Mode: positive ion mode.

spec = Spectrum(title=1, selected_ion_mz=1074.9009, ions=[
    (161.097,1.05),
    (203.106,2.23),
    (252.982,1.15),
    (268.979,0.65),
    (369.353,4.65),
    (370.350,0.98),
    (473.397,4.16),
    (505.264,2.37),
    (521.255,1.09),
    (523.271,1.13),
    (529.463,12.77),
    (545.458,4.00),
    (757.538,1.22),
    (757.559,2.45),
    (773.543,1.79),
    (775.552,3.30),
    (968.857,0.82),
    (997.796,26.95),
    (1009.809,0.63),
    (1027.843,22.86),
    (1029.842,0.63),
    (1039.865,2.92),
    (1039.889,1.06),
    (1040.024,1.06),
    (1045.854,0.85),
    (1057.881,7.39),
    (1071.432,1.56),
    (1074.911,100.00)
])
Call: Precursor loses NH3 to 1057.881, H2O + NH3 to 1039.865. tR 693 s.

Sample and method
Sample origin: Rattus norvegicus
Sample metadata: material: plasma; genotype: low capacity runner; feeding state: Fast; time: 52 weeks of diet; method: reversed phase LC-QTOF; treatment: ad libitum feeding
Study: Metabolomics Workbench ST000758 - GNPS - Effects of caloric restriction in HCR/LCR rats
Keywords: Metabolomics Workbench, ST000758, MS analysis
